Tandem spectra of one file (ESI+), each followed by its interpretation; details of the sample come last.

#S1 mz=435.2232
strong (>30%): 113.0963 [C7H13O+] 139.1120 [C9H15O+] 141.0176 [C6H5O4+] 205.1598 223.1696 [C14H23O2+]
medium (5-30%): 121.0996 135.0795 [C9H11O+] 163.1478 [C12H19+] 187.1495 432.3524
Annotation?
Ion C20H35O10+, likely [M+H]+ of C20H34O10; structure open. Estimated probability 0.86. It comes off at 3.9 min.

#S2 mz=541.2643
strong (>30%): 311.2009 [C21H27O2+] 329.2113 [C21H29O3+] 347.2219 [C21H31O4+ (C6H10O7 lost)]
medium (5-30%): 149.1327 [C11H17+] 243.1751 [C17H23O+] 269.1897 [C19H25O+] 271.2044 299.2009 [C20H27O2+] 330.2152 348.2253
Annotation?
[M+H]+ of C27H40O11; a weak lead is CC12CCC(OC3OC(C(=O)O)C(O)C(O)C3O)CC1CCC1C2C(=O)CC2(C)C1CCC2(O)C(=O)CO or something close to it. Estimated probability 0.52. It comes off at 4.0 min.
Candidates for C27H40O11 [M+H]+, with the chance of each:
CC12CCC(OC3OC(C(=O)O)C(O)C(O)C3O)CC1CCC1C2C(=O)CC2(C)C1CCC2(O)C(=O)CO: 33%
CC12CCC(O)CC1CCC1C2C(=O)CC2(C)C1CCC2(O)C(=O)COC1OC(C(=O)O)C(O)C(O)C1O: 23%
other: 44%

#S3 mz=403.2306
strong (>30%): 331.2096 [C15H32NaO6+ (C3H4O2 lost)] 403.2305 [C18H36NaO8+ precursor]
medium (5-30%): 332.2125
weak (<5%): 273.1677 333.2150
What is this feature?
Ion C18H36NaO8+, likely [M+Na]+ of C18H36O8; structure open. Estimated probability 0.85. It comes off at 4.2 min.
Candidates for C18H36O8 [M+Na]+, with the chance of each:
CC(O)COC(C)COC(C)COC(C)COC(C)COCCC(=O)O: 30%
CCC(C)COCCOCCOCCOCCOCCOCCC(=O)O: 12%
CC(O)COC(C)COC(C)COC(C)COC(C)COC(C)C(=O)O (in silico): 3%
other: 55%

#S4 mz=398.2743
strong (>30%): 131.0702 [C6H11O3+]
medium (5-30%): 103.0758 [C5H11O2+] 105.0680 117.0899 121.0647 [C8H9O+] 132.0743 135.0799 [C9H11O+] 135.1188 144.1027 331.2098
Identity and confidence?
Ion C18H40NO8+, likely [M+NH4]+ of C18H36O8; structure open. Another ion of the same compound would help confirm this. Estimated probability 0.78. It comes off at 4.2 min.

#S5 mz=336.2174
strong (>30%): 85.0283 [C4H5O2+] 147.1163 [C11H15+ (C8H15NO4 lost)]
medium (5-30%): 91.0546 [C7H7+] 105.0694 [C8H9+] 119.0862 [C9H11+] 133.1009 [C10H13+] 144.1022 [C7H14NO2+ (C12H16O2 lost)] 157.0497 [C7H9O4+ (C12H21N lost)] 277.1440 [C16H21O4+ (C3H9N lost)] 336.2173 [C19H30NO4+ precursor]
Annotation?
Tentatively the lipid CAR 12:4 (C19H29NO4, [M+H]+). Estimated probability 0.62. It comes off at 4.2 min.

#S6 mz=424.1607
strong (>30%): 185.0961 [C13H13O+]
medium (5-30%): 137.1319 [C10H17+] 141.0160 155.1430 [C10H19O+] 186.1005 231.1007 [C14H15O3+ (C6H11NO6 lost)]
weak (<5%): 95.0854 161.1317 [C12H17+] 179.1430 [C12H19O+] 232.1032
What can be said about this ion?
[M+NH4]+ of C20H22O9; a weak lead is Naproxen Glucuronide, COc1ccc2cc(C(C)C(=O)OC3OC(C(=O)O)C(O)C(O)C3O)ccc2c1 or something close to it. Estimated probability 0.65. It comes off at 4.2 min.
Candidates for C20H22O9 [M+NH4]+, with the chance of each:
Naproxen Glucuronide, COc1ccc2cc(C(C)C(=O)OC3OC(C(=O)O)C(O)C(O)C3O)ccc2c1: 65%
other: 35%

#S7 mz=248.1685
strong (>30%): 97.0649 [C6H9O+ (C6H17NOS lost)] 135.1166 [C10H15+ (C2H11NO2S lost)] 153.1276 [C10H17O+ (C2H9NOS lost)]
medium (5-30%): 69.0705 [C5H9+ (C7H17NO2S lost)] 93.0700 [C7H9+ (C5H17NO2S lost)] 95.0851 [C7H11+ (C5H15NO2S lost)] 107.0850 [C8H11+ (C4H15NO2S lost)] 109.1008 [C8H13+ (C4H13NO2S lost)] 111.0794 111.1161 [C8H15+ (C4H11NO2S lost)]
What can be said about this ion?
Best ion formula, uncertain: C12H26NO2S+. Another ion of the same compound would help confirm this. Estimated probability 0.86. It comes off at 4.3 min.

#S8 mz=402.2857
strong (>30%): 95.0857 [C7H11+] 137.1323 [C10H17+] 155.1434 [C10H19O+] 163.1483 [C12H19+] 402.2848 [C21H40NO6+ precursor]
medium (5-30%): 81.0707 [C6H9+] 121.1007 [C9H13+] 181.1581 [C12H21O+] 199.1694 [C12H23O2+] 325.2048
What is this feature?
Ion C21H40NO6+, likely [M+H]+ of C21H39NO6; structure open. Estimated probability 0.88. It comes off at 4.5 min.

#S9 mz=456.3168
strong (>30%): 131.0703 [C6H11O3+]
medium (5-30%): 103.0746 [C5H11O2+] 117.0907 [C6H13O2+] 132.0745 175.1337 [C9H19O3+] 189.1145 197.1911 225.1891 389.2549
weak (<5%): 281.1860
Annotation?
Ion C21H46NO9+, likely [M+NH4]+ of C21H42O9; structure open. Estimated probability 0.82. It comes off at 4.5 min.

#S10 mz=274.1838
strong (>30%): 81.0702 [C6H9+ (C8H19NO2S lost)] 95.0856 [C7H11+ (C7H17NO2S lost)] 119.0857 [C9H11+ (C5H17NO2S lost)] 133.1018 [C10H13+ (C4H15NO2S lost)] 135.1172 [C10H15+ (C4H13NO2S lost)] 137.1327 [C10H17+ (C4H11NO2S lost)] 161.1322 [C12H17+ (C2H11NO2S lost)] 169.1042 [C10H17S+ (C4H11NO2 lost)]
medium (5-30%): 93.0694 [C7H9+ (C7H19NO2S lost)] 105.0698 [C8H9+ (C6H19NO2S lost)]
Identity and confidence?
Best ion formula, uncertain: C14H28NO2S+. Estimated probability 0.76. It comes off at 4.6 min.

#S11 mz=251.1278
strong (>30%): 139.0385 [C7H7O3+ (C7H12O lost)] 153.0546 [C8H9O3+ (C6H10O lost)] 209.1169 [C12H17O3+ (C2H2O lost)]
medium (5-30%): 135.0433 [C8H7O2+ (C6H12O2 lost)] 154.0577 210.1252
weak (<5%): 93.0689 121.0285 [C7H5O2+ (C7H14O2 lost)] 136.0459 149.0952
Annotation?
Ion C14H19O4+, likely [M+H]+ of C14H18O4; structure open. Estimated probability 0.79. It comes off at 4.7 min.

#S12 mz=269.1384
strong (>30%): 153.0539 [C8H9O3+ (C6H12O2 lost)] 209.1171 [C12H17O3+ (C2H4O2 lost)]
medium (5-30%): 135.0448 [C8H7O2+ (C6H14O3 lost)] 139.0374 210.1218
weak (<5%): 105.0716 111.0512 119.0840 157.1062 161.0955
Best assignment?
Tentatively CCCCCc1oc(CCC(=O)O)c(C(=O)O)c1C (C14H20O5, [M+H]+). Estimated probability 0.53. It comes off at 4.7 min.
Candidates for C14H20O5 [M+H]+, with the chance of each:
CCCCCc1oc(CCC(=O)O)c(C(=O)O)c1C: 53%
other: 47%

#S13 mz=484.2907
strong (>30%): 255.2111 [C19H27+] 273.2215 [C19H29O+]
medium (5-30%): 141.0185 [C6H5O4+] 145.1014 [C11H13+] 159.1179 161.1312 173.1329 [C13H17+] 215.1796 [C16H23+] 256.2143 274.2249
Best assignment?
[M+NH4]+ of C25H38O8; probably Androsterone glucuronide, CC12CCC3C(CCC4CC(OC5OC(C(=O)O)C(O)C(O)C5O)CCC43C)C1CCC2=O or a near isomer. Class: Steroids and steroid derivatives. Estimated probability 0.74. It comes off at 4.8 min.
Candidates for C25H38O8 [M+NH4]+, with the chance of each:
Androsterone glucuronide, CC12CCC3C(CCC4CC(OC5OC(C(=O)O)C(O)C(O)C5O)CCC43C)C1CCC2=O: 74%
5alpha-dihydrotestosterone 17-O-(beta-glucuronate), CC12CCC(=O)CC1CCC1C2CCC2(C)C(OC3OC(C(=O)O)C(O)C(O)C3O)CCC12: 5%
other: 21%

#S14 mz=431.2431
strong (>30%): 161.1329 [C12H17+] 255.2103 [C19H27+ (C6H8O6 lost)]
medium (5-30%): 105.0718 107.0852 [C8H11+] 145.1004 [C11H13+] 147.1163 [C11H15+] 159.1165 [C12H15+] 193.1245 428.3039 431.2402 [C25H35O6+ precursor]
What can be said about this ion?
[M+H-2H2O]+ of C25H38O8; probably Androsterone glucuronide, CC12CCC3C(CCC4CC(OC5OC(C(=O)O)C(O)C(O)C5O)CCC43C)C1CCC2=O or a near isomer. Class: Steroids and steroid derivatives. Estimated probability 0.79. It comes off at 4.8 min.
Candidates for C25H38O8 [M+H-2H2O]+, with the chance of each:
Androsterone glucuronide, CC12CCC3C(CCC4CC(OC5OC(C(=O)O)C(O)C(O)C5O)CCC43C)C1CCC2=O: 79%
5alpha-dihydrotestosterone 17-O-(beta-glucuronate), CC12CCC(=O)CC1CCC1C2CCC2(C)C(OC3OC(C(=O)O)C(O)C(O)C3O)CCC12: 6%
other: 15%

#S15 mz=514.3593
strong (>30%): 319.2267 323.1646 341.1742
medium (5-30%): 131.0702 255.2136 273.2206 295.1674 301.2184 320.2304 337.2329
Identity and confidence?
Low-mass fragments fit 131.0702 C6H11O3+. It comes off at 4.9 min.

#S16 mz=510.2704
strong (>30%): 255.2099 [C19H27+] 273.2225 301.2171 [C20H29O2+] 319.2263 [C20H31O3+ (C6H9NO6 lost)]
medium (5-30%): 121.1021 [C9H13+] 147.1156 207.1020 [C12H15O3+] 256.2162 320.2314 337.2359
Best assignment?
Best ion formula, uncertain: C26H40NO9+. A better scan would help confirm this. Estimated probability 0.72. It comes off at 4.9 min.

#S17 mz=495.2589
strong (>30%): 273.2216 [C19H29O+] 319.2267 [C20H31O3+ (C6H8O6 lost)]
medium (5-30%): 165.1276 [C11H17O+] 255.2105 [C19H27+] 274.2244 283.2054 [C20H27O+] 301.2168 [C20H29O2+ (C6H10O7 lost)] 302.2200 320.2306
weak (<5%): 256.2148
Which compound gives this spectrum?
Best ion formula, uncertain: C26H39O9+. Estimated probability 0.62. It comes off at 5.0 min.
Candidates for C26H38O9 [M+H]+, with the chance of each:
CC12CCC3C(CCC4C(C)(C(=O)OC5OC(C(=O)O)C(O)C(O)C5O)CCCC34C)(CC1=O)C2 (in silico): 11%
other: 89%

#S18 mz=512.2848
strong (>30%): 273.2225 301.2159 [C20H29O2+] 319.2267 [C20H31O3+ (C6H11NO6 lost)] 337.2346
medium (5-30%): 121.1009 [C9H13+] 147.1170 [C11H15+] 255.2103 [C19H27+] 256.2120 320.2318 335.2202
Annotation?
Ion C26H42NO9+, likely [M+NH4]+ of C26H38O9; structure open. A better scan would help confirm this. Estimated probability 0.83. It comes off at 5.0 min.

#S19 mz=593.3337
strong (>30%): 180.1017 [C10H14NO2+] 303.1712 [C17H23N2O3+]
medium (5-30%): 124.0752 [C7H10NO+] 181.1037 304.1708 343.1603 [C14H23N4O6+] 344.1712 468.2502 [C26H34N3O5+ (C7H11NO lost)]
weak (<5%): 295.1506 469.2561
Annotation?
Tentatively Urobilinogen, CCC1=C(C)C(Cc2[nH]c(Cc3[nH]c(CC4NC(=O)C(C)=C4CC)c(C)c3CCC(=O)O)c(CCC(=O)O)c2C)NC1=O (C33H44N4O6, [M+H]+). Class: Tetrapyrroles and derivatives. Estimated probability 0.69. It comes off at 5.2 min.
Candidates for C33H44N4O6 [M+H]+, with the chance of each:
Urobilinogen, CCC1=C(C)C(Cc2[nH]c(Cc3[nH]c(CC4NC(=O)C(C)=C4CC)c(C)c3CCC(=O)O)c(CCC(=O)O)c2C)NC1=O: 69%
CCC1=C(C)C(Cc2[nH]c(Cc3[nH]c(CC4NC(=O)C(CC)=C4C)c(C)c3CCC(=O)O)c(CCC(=O)O)c2C)NC1=O: 6%
other: 25%

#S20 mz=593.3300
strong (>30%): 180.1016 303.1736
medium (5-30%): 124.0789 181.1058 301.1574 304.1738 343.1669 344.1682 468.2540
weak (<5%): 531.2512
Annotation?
Best ion formula, uncertain: C27H54KO11+. Another ion of the same compound would help confirm this. Some main peaks are unassigned, so the spectrum may be mixed. It comes off at 5.3 min.

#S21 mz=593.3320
strong (>30%): 180.1020 [C10H14NO2+] 303.1721 [C20H21N3+•]
medium (5-30%): 124.0748 [C7H10NO+] 181.1051 304.1760 343.1664 [C19H23N2O4+] 344.1719 [C19H24N2O4+•] 468.2513
weak (<5%): 164.0718 469.2505
Best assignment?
Tentatively Urobilinogen, CCC1=C(C)C(Cc2[nH]c(Cc3[nH]c(CC4NC(=O)C(C)=C4CC)c(C)c3CCC(=O)O)c(CCC(=O)O)c2C)NC1=O (C33H44N4O6, [M+H]+). Estimated probability 0.69. It comes off at 5.3 min.
Candidates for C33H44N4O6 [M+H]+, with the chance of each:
Urobilinogen, CCC1=C(C)C(Cc2[nH]c(Cc3[nH]c(CC4NC(=O)C(C)=C4CC)c(C)c3CCC(=O)O)c(CCC(=O)O)c2C)NC1=O: 69%
CCC1=C(C)C(Cc2[nH]c(Cc3[nH]c(CC4NC(=O)C(CC)=C4C)c(C)c3CCC(=O)O)c(CCC(=O)O)c2C)NC1=O: 6%
other: 25%

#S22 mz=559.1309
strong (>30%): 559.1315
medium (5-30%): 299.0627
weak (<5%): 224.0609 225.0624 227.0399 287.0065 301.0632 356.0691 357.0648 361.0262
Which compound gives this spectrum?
Likely siloxane background ion. A better scan would help confirm this. Estimated probability 0.93. It comes off at 8.3 min.

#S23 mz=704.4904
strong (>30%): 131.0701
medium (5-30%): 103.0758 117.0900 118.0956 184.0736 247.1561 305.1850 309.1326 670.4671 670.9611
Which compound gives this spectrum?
Low-mass fragments fit 131.0701 C6H11O3+, 103.0758 C5H11O2+. It comes off at 8.5 min.

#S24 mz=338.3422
strong (>30%): 83.0860 [C6H11+] 95.0865 [C7H11+] 97.1009 [C7H13+] 100.0751 [C5H10NO+] 111.0802 [C7H11O+] 114.0910 [C6H12NO+] 121.1015 [C9H13+] 135.1161 [C10H15+] 149.1331 [C11H17+ (C11H27NO lost)] 338.3429 [C22H44NO+ precursor]
Identity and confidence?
Ion C22H44NO+, likely [M+H]+ of C22H43NO; structure open. Class: Fatty Acyls. Estimated probability 0.97. It comes off at 9.1 min.

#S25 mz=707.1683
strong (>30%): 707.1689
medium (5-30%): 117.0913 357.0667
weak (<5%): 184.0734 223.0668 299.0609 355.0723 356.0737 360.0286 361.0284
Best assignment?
Low-mass fragments fit 117.0913 C6H13O2+. It comes off at 9.3 min.

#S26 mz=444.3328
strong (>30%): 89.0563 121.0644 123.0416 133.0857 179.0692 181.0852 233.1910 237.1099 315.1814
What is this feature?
Tentatively CC(C)(C)CC(C)(C)c1ccc(OCCOCCOCCOCCOCCO)cc1 (C24H42O6, [M+NH4]+). It comes off at 10.4 min.

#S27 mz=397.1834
strong (>30%): 107.0830 121.0647 [C8H9O+] 137.0564 [C6H10NaO2+] 165.0943 209.0863 237.1078 267.1201 [C12H20NaO5+ (C6H10O3 lost)] 337.1261 [C15H22NaO7+ (C3H8O lost)] 367.3605 395.2035
What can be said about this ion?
Ion C18H30NaO8+, likely [M+Na]+ of C18H30O8; structure open. A better scan would help confirm this. Estimated probability 0.91. It comes off at 10.7 min.

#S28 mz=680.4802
strong (>30%): 495.2658 [C30H40O4P+ (C12H27N lost)] 496.2679 551.3282 [C34H48O4P+ (C8H19N lost)] 552.3304 607.3903 [C38H56O4P+ (C4H11N lost)] 608.3931 663.4538 [C42H64O4P+ (NH3 lost)]
medium (5-30%): 439.2036 [C26H32O4P+] 553.3376 664.4573
What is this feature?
Likely Tris(2,4-di-tert-butylphenyl)phosphate, CC(C)(C)c1ccc(OP(=O)(Oc2ccc(C(C)(C)C)cc2C(C)(C)C)Oc2ccc(C(C)(C)C)cc2C(C)(C)C)c(C(C)(C)C)c1 (C42H63O4P, [M+NH4]+). Estimated probability 0.80. It comes off at 10.9 min.
Candidates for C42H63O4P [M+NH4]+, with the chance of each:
Tris(2,4-di-tert-butylphenyl)phosphate, CC(C)(C)c1ccc(OP(=O)(Oc2ccc(C(C)(C)C)cc2C(C)(C)C)Oc2ccc(C(C)(C)C)cc2C(C)(C)C)c(C(C)(C)C)c1: 80%
other: 20%

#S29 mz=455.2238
strong (>30%): 123.0425 [C5H5N3O+•] 137.0561 195.0980 [C7H11N6O+] 197.0760 209.0783 [C7H9N6O2+] 235.1317 [C12H17N3O2+•] 237.1092 [C9H13N6O2+] 249.1131 261.1462 [C12H17N6O+ (C11H14OS lost)] 267.1210 [C18H19S+ (C5H12N6O2 lost)]
Which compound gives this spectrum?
Best ion formula, uncertain: C23H31N6O2S+. A better scan would help confirm this. Estimated probability 0.60. It comes off at 11.1 min.

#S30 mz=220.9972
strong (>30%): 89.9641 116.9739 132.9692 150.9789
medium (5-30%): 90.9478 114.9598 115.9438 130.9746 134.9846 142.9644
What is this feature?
Likely inorganic or metal-containing ion. Estimated probability 0.80. It comes off at 12.3 min.

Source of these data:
Organism or sample type: Homo sapiens
Instrument: maXis
This injection: material: urine; treatment: storage in freezer for 3 months
Study: Urine Storage Study 5.16.22
Tags: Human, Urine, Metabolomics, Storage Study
